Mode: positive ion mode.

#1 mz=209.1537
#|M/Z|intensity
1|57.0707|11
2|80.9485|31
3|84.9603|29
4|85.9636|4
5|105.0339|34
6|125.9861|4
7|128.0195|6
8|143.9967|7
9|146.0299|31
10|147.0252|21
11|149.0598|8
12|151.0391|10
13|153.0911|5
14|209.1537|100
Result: Best ion formula, uncertain: C13H21O2+. A better scan would help confirm this. It comes off at 4.9 min.

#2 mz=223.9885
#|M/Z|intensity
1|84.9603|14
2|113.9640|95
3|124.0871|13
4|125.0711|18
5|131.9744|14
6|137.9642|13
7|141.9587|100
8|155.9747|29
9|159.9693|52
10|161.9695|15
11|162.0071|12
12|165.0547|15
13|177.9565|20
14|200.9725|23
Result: Reads as inorganic or metal-containing ion. (p = 0.80). It comes off at 4.6 min.

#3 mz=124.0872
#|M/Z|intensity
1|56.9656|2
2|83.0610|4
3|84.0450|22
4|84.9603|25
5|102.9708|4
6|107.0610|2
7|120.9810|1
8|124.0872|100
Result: Composition C6H10N3+; not identified further. A better scan would help confirm this. It comes off at 4.7 min.

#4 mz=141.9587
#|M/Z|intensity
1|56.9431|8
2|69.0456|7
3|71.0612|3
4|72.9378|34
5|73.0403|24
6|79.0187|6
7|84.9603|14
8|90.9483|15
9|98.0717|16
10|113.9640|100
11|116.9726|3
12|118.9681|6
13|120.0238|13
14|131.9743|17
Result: Probably not a sample metabolite as such: iron adduct ion, FeC3H4NO2+. (p = 0.97). It comes off at 4.6 min.

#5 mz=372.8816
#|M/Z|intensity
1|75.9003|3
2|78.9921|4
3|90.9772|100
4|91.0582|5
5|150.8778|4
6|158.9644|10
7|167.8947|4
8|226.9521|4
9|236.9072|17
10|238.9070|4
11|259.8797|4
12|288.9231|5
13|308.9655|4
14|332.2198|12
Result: Reads as inorganic or metal-containing ion. (p = 0.80). It comes off at 4.8 min.

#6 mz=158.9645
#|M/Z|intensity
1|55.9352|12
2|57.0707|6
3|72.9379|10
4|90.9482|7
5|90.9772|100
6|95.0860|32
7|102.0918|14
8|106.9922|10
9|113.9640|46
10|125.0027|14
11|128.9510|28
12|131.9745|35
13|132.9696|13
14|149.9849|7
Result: Reads as inorganic or metal-containing ion. A better scan would help confirm this. (p = 0.78). It comes off at 4.7 min.

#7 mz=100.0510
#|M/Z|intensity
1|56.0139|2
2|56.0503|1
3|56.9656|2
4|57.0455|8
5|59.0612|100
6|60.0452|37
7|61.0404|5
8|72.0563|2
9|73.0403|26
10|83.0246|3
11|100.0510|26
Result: Losses from the precursor: HCN to 73.0403. Low-mass fragments fit 73.0403 C2H5N2O+, 57.0455 C2H5N2+. Formula: undetermined. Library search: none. It comes off at 4.8 min.

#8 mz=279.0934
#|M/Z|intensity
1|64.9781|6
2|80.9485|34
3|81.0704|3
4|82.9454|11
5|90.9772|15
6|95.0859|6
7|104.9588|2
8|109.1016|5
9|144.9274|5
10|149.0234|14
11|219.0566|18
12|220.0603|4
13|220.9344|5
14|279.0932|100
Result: Best ion formula, uncertain: C18H16OP+. A better scan would help confirm this. It comes off at 4.5 min.

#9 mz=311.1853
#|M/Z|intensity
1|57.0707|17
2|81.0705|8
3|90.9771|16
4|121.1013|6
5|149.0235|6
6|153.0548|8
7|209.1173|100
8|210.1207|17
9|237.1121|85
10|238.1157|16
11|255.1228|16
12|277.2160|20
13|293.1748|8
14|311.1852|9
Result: Likely formula C17H26O5 ([M+H]+, ion C17H27O5+). (p = 0.82). It comes off at 4.5 min.
Annotated peaks: 57.0707: C4H9+; 81.0705: C6H9+; 121.1013: C9H13+; 149.0235: C8H5O3+; 153.0548: C8H9O3+; 209.1173: C12H17O3+; 237.1121: C13H17O4+ (C4H10O lost); 255.1228: C13H19O5+ (C4H8 lost); 293.1748: C17H25O4+ (H2O lost); 311.1852: C17H27O5+ (precursor)

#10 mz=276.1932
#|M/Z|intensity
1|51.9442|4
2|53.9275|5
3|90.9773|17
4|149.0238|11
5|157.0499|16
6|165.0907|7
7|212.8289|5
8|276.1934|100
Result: Composition C15H27NNaO2+; not identified further. This ion alone may not settle the call. It comes off at 4.5 min.

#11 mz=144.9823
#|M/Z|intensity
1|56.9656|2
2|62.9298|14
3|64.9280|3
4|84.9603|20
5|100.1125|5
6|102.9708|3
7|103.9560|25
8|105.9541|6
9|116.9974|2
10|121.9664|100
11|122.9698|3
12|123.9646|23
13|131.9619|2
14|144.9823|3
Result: Reads as inorganic or metal-containing ion. (p = 0.80). It comes off at 4.7 min.

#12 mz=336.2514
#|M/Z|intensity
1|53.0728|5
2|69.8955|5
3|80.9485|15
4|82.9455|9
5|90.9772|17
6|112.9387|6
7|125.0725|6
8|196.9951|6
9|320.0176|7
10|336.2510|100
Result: Best ion formula, uncertain: C18H35NNaO3+. A better scan would help confirm this. It comes off at 4.9 min.

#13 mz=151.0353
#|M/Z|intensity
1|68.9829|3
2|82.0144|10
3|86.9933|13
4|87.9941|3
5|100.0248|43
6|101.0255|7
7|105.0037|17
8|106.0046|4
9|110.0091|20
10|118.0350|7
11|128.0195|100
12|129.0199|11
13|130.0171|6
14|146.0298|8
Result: Probably not a sample metabolite as such: magnesium adduct ion, MgC5H7N2O2+. (p = 0.79). It comes off at 4.7 min.

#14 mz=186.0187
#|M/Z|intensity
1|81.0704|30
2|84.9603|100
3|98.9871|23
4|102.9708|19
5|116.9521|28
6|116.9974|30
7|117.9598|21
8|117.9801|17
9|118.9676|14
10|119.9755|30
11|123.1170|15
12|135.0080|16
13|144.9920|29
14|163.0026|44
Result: Formula: undetermined. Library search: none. It comes off at 4.6 min.

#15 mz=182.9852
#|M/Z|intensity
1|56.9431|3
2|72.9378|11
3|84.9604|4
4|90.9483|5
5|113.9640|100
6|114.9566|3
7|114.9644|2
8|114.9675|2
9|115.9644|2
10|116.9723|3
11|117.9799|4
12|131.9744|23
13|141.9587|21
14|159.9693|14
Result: Reads as inorganic or metal-containing ion. (p = 0.80). It comes off at 4.6 min.

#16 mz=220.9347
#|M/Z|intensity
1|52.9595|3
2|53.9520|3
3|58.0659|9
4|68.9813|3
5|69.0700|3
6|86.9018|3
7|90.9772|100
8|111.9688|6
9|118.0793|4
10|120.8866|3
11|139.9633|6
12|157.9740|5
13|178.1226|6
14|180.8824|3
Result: Reads as inorganic or metal-containing ion. (p = 0.80). It comes off at 4.7 min.

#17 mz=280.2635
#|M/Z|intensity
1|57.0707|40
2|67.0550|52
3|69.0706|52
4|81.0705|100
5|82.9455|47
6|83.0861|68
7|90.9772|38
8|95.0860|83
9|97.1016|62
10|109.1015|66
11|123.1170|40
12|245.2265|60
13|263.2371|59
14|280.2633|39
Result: A weak lead: FA 18:2 amide, C18H33NO, [M+H]+. (p = 0.65). It comes off at 4.6 min.
Annotated peaks: 57.0707: C4H9+; 67.0550: C5H7+; 69.0706: C5H9+; 81.0705: C6H9+; 83.0861: C6H11+; 95.0860: C7H11+; 97.1016: C7H13+; 109.1015: C8H13+; 123.1170: C9H15+; 245.2265: C18H29+ (H2O + NH3 lost); 263.2371: C18H31O+ (NH3 lost); 280.2633: C18H34NO+ (precursor)

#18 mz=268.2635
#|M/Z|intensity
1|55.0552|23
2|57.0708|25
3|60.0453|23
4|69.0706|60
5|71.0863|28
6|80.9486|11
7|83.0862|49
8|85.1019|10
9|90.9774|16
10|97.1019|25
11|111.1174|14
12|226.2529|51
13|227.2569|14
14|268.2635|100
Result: Likely formula C17H33NO ([M+H]+, ion C17H34NO+). (p = 0.76). It comes off at 4.6 min.
Annotated peaks: 55.0552: C4H7+; 57.0708: C4H9+; 60.0453: C2H6NO+; 69.0706: C5H9+; 71.0863: C5H11+; 83.0862: C6H11+; 85.1019: C6H13+; 97.1019: C7H13+; 111.1174: C8H15+; 226.2529: C15H32N+ (C2H2O lost); 268.2635: C17H34NO+ (precursor)
Chance of each structure for C17H33NO [M+H]+: N-[(E)-pentadec-2-enyl]acetamide, CCCCCCCCCCCCC=CCNC(C)=O (0.26); other (0.74)

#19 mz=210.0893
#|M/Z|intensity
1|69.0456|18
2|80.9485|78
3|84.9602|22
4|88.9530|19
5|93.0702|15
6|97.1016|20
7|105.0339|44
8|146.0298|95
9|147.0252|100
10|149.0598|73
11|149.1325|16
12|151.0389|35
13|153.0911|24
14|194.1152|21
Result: Best ion formula, uncertain: C9H17KNO2+. This ion alone may not settle the call. It comes off at 4.8 min.

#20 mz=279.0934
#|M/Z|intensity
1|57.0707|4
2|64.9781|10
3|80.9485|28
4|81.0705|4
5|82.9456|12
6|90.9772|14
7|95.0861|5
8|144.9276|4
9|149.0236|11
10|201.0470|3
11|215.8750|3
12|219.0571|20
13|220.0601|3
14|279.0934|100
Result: Best ion formula, uncertain: C18H16OP+. It comes off at 4.9 min.

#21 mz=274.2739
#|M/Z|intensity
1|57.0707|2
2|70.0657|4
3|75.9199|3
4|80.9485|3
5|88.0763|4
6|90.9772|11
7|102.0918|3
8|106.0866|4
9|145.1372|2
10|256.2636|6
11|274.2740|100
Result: Composition C16H36NO2+; not identified further. (p = 1.00). It comes off at 4.6 min.
Annotated peaks: 57.0707: C4H9+; 256.2636: C16H34NO+ (H2O lost); 274.2740: C16H36NO2+ (precursor)

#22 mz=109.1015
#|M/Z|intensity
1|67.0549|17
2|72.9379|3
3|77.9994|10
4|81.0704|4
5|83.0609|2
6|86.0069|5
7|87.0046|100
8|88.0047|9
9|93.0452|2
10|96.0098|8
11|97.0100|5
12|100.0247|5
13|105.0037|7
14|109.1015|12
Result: Composition C8H13+; not identified further. May be an in-source fragment. Some main peaks are unassigned, so the spectrum may be mixed. It comes off at 4.8 min.

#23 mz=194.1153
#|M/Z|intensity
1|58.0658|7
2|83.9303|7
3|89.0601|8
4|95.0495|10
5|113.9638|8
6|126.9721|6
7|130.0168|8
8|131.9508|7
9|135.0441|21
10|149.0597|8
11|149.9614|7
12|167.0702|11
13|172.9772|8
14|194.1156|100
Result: Reads as inorganic or metal-containing ion. A better scan would help confirm this. (p = 0.75). It comes off at 4.8 min.

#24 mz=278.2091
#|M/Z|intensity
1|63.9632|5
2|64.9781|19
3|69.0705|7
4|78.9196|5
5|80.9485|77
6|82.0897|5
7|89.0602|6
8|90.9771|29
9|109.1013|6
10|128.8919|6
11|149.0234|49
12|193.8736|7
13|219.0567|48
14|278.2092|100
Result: Composition C15H29NNaO2+; not identified further. This ion alone may not settle the call. Some main peaks are unassigned, so the spectrum may be mixed. It comes off at 4.7 min.

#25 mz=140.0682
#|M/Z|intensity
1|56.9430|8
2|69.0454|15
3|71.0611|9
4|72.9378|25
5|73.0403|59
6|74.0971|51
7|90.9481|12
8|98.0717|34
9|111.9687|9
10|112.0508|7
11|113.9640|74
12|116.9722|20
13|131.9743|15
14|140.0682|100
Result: Low-mass fragments fit 112.0508 C4H6N3O+, 73.0403 C2H5N2O+, 71.0611 C3H7N2+, 69.0454 C3H5N2+. Formula: undetermined. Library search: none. It comes off at 4.8 min.

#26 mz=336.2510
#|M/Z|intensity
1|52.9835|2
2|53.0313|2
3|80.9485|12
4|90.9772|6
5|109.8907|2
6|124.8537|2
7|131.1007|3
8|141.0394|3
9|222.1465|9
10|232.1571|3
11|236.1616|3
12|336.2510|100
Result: Composition C18H35NNaO3+; not identified further. A better scan would help confirm this. It comes off at 4.5 min.

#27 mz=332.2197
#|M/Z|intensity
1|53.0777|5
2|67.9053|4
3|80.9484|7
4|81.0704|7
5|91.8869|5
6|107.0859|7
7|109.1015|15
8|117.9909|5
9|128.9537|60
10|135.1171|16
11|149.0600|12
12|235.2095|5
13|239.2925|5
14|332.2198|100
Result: Best ion formula, uncertain: C18H31NNaO3+. A better scan would help confirm this. It comes off at 4.7 min.

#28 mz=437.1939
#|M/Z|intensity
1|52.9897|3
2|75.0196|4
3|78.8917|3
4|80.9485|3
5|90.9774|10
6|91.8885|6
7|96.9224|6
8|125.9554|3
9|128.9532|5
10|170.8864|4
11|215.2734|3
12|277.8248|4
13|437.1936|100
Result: Best ion formula, uncertain: C24H30NaO6+. A better scan would help confirm this. It comes off at 4.8 min.

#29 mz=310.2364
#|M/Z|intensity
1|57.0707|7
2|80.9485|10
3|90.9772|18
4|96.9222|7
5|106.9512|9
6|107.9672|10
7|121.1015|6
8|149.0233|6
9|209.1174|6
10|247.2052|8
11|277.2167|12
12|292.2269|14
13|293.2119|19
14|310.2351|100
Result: Losses from the precursor: H2O to 292.2269. Low-mass fragments fit 121.1015 C9H13+, 57.0707 C4H9+. Formula: undetermined. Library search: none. It comes off at 4.8 min.

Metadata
MS platform: Q Exactive
Study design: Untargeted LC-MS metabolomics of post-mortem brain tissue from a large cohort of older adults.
Run type: blank
Study: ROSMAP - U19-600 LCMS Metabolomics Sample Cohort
Tags: brain
Accession: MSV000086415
